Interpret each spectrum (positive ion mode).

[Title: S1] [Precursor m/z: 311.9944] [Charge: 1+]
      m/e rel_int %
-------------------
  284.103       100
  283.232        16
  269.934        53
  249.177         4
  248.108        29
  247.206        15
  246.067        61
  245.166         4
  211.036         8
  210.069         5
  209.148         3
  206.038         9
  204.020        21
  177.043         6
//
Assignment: Reads as inorganic or metal-containing ion. A better scan would help confirm this. Estimated probability 0.78. Observed at 180 s. CE 35.

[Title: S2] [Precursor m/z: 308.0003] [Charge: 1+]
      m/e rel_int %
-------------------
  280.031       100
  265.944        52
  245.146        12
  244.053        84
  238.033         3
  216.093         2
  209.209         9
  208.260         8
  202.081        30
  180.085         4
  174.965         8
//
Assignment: Reads as inorganic or metal-containing ion. A better scan would help confirm this. Estimated probability 0.78. Observed at 181 s. CE 35.

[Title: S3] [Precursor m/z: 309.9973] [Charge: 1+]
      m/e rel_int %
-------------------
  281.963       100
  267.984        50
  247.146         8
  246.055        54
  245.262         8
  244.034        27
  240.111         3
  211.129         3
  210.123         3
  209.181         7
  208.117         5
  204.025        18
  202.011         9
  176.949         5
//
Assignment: Reads as inorganic or metal-containing ion. A better scan would help confirm this. Estimated probability 0.78. Observed at 181 s. CE 35.

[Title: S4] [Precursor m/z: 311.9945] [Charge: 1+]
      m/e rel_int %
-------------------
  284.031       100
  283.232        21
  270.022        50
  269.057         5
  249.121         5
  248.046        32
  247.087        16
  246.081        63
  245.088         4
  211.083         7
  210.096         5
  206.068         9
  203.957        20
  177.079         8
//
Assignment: Reads as inorganic or metal-containing ion. A better scan would help confirm this. Estimated probability 0.78. Observed at 182 s. CE 35.

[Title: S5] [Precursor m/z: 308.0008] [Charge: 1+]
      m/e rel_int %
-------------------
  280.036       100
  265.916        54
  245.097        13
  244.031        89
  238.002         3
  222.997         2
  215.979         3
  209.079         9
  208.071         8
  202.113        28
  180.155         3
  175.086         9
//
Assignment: Reads as inorganic or metal-containing ion. A better scan would help confirm this. Estimated probability 0.78. Observed at 183 s. CE 35.

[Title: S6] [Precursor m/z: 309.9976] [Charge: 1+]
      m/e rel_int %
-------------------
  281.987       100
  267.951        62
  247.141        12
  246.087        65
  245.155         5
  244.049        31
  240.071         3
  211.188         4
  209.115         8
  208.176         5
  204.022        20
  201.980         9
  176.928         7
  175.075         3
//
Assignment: Reads as inorganic or metal-containing ion. A better scan would help confirm this. Estimated probability 0.78. Observed at 183 s. CE 35.

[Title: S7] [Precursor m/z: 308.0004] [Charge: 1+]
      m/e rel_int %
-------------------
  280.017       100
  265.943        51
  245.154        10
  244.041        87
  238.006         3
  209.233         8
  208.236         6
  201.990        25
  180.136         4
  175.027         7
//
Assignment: Reads as inorganic or metal-containing ion. A better scan would help confirm this. Estimated probability 0.78. Observed at 186 s. CE 35.

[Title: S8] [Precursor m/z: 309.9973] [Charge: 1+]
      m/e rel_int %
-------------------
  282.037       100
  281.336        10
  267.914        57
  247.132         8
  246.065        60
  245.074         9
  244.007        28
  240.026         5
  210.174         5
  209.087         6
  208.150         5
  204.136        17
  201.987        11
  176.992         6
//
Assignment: Reads as inorganic or metal-containing ion. A better scan would help confirm this. Estimated probability 0.78. Observed at 186 s. CE 35.

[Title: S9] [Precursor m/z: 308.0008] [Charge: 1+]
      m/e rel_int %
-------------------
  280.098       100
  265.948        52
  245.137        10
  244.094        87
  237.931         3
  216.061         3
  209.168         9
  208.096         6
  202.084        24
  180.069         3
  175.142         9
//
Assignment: Reads as inorganic or metal-containing ion. A better scan would help confirm this. Estimated probability 0.78. Observed at 188 s. CE 35.

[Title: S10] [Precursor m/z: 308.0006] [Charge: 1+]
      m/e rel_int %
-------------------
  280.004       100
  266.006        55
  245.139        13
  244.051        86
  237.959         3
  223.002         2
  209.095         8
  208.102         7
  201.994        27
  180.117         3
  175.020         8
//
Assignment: Reads as inorganic or metal-containing ion. A better scan would help confirm this. Estimated probability 0.78. Observed at 189 s. CE 35.

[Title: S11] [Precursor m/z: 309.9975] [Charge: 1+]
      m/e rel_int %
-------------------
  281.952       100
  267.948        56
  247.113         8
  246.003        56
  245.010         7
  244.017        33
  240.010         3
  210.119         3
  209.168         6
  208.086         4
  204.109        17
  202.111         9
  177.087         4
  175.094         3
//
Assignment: Reads as inorganic or metal-containing ion. A better scan would help confirm this. Estimated probability 0.78. Observed at 189 s. CE 35.

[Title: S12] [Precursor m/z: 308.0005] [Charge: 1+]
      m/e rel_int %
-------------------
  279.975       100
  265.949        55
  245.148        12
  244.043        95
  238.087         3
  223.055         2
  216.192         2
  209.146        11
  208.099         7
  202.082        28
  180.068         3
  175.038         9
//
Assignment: Reads as inorganic or metal-containing ion. A better scan would help confirm this. Estimated probability 0.78. Observed at 191 s. CE 35.

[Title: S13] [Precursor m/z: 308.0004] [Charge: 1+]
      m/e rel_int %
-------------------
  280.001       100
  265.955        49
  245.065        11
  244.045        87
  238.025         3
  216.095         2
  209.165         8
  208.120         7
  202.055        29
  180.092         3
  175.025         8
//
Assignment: Reads as inorganic or metal-containing ion. A better scan would help confirm this. Estimated probability 0.78. Observed at 194 s. CE 35.

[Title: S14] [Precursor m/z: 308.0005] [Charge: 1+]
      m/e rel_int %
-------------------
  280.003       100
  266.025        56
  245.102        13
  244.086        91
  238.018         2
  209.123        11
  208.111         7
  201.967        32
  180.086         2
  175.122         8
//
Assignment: Reads as inorganic or metal-containing ion. A better scan would help confirm this. Estimated probability 0.78. Observed at 195 s. CE 35.

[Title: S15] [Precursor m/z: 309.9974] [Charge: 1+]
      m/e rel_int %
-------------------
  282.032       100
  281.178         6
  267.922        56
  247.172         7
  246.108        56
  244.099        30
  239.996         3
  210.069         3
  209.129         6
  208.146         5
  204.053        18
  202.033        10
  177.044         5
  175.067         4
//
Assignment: Reads as inorganic or metal-containing ion. A better scan would help confirm this. Estimated probability 0.78. Observed at 196 s. CE 35.

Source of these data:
Species named by the depositors: Brassica oleracea var. capitata
Acquired on: LTQ-FT (Thermo Fisher Scientific)
Sample metadata: organism: Brassica oleracea var. capitata; tissue: leaf; cultivar: Satsukiou
Data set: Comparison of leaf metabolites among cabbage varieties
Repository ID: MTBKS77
